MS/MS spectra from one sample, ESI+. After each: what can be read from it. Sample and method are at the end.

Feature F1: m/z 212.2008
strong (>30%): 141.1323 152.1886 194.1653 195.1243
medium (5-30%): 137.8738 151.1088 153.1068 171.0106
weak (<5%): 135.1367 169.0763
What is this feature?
Ion formula probably C13H26NO+. Much of the strong signal is not assigned to this ion. Observed at 75.1 min.

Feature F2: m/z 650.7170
strong (>30%): 328.3576 [C21H46NO+]
medium (5-30%): 282.3158 [C19H40N+] 286.3108 [C18H40NO+] 300.3264 [C19H42NO+] 338.3786 [C23H48N+] 370.4048 [C24H52NO+] 412.4519 [C27H58NO+] 454.4988 [C30H64NO+] 496.5454 [C33H70NO+] 650.7198 [precursor]
What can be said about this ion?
Ion formula probably C44H92NO+. Confidence 0.68. Observed at 75.3 min.

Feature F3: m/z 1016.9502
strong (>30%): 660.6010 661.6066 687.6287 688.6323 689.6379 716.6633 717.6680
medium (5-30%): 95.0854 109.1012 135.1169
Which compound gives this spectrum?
Ion formula probably C65H124NO6+. What was isolated is the M+2 isotope of that ion. Observed at 74.4 min.

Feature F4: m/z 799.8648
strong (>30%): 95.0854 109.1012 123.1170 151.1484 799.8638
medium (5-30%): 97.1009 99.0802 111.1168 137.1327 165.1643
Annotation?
Fragments with one fitting formula: 165.1643 C12H21+, 151.1484 C11H19+, 137.1327 C10H17+, 123.1170 C9H15+, 111.1168 C8H15+, 109.1012 C8H13+, 99.0802 C6H11O+, 97.1009 C7H13+, 95.0854 C7H11+. Formula: undetermined. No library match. Observed at 74.4 min.

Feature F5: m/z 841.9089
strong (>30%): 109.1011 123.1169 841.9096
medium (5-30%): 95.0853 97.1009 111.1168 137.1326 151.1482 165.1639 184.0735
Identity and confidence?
Fragments with one fitting formula: 165.1639 C12H21+, 151.1482 C11H19+, 137.1326 C10H17+, 123.1169 C9H15+, 111.1168 C8H15+, 109.1011 C8H13+, 97.1009 C7H13+, 95.0853 C7H11+. Formula: undetermined. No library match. Observed at 75.1 min.

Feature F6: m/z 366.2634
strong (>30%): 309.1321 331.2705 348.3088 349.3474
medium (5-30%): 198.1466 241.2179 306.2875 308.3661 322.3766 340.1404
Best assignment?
Ion formula probably C21H36NO4+. Much of the strong signal is not assigned to this ion. Observed at 74.8 min.

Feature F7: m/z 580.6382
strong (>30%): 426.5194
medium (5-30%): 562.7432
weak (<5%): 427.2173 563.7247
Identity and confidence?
The ion is C39H82NO+. A better scan would help confirm this. Observed at 74.7 min.

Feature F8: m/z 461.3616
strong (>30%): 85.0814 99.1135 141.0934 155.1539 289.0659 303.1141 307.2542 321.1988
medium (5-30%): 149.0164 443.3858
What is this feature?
The ion is C29H49O4+. A better scan would help confirm this. Much of the strong signal is not assigned to this ion. Observed at 75.7 min.

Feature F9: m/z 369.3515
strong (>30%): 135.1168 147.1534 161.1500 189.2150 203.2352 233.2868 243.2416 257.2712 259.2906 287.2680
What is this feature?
The ion is C27H45+. A better scan would help confirm this. Much of the strong signal is not assigned to this ion. Observed at 74.5 min.

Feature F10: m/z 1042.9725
strong (>30%): 687.6646 [C46H87O3+] 715.6986 [C48H91O3+]
medium (5-30%): 659.6558 743.7499 1025.9514
weak (<5%): 631.6345
What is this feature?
Ion formula probably C67H128NO6+. Observed at 74.8 min.

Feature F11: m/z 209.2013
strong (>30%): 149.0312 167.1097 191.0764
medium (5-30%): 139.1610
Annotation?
The ion is C13H25N2+. A better scan would help confirm this. Much of the strong signal is not assigned to this ion. Observed at 74.9 min.

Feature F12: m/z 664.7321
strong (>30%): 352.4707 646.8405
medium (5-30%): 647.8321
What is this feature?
Likely inorganic or metal-containing ion. A better scan would help confirm this. Confidence 0.78. Observed at 75.2 min.

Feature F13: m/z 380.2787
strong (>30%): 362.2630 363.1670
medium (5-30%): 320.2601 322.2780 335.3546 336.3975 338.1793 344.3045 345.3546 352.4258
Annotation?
Ion formula probably C22H38NO4+. Much of the strong signal is not assigned to this ion. Observed at 75.7 min.

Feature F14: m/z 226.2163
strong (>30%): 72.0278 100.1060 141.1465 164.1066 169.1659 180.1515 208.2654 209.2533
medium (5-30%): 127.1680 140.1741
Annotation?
Ion formula probably C14H28NO+. A better scan would help confirm this. Much of the strong signal is not assigned to this ion. Observed at 75.9 min.

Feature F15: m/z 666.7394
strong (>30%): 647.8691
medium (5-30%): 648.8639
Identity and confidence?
Likely inorganic or metal-containing ion. A better scan would help confirm this. Confidence 0.78. Observed at 75.3 min.

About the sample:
Sample origin: Homo sapiens
Instrument: LTQ Orbitrap Velos
Sample: extract: MPLEx chloroform phase (lipids); method: lipidomics, positive mode, HSS T3 column, LTQ Orbitrap Velos; treatment: mock infection; time: 24 h; material: primary human microvascular endothelial cells
Title: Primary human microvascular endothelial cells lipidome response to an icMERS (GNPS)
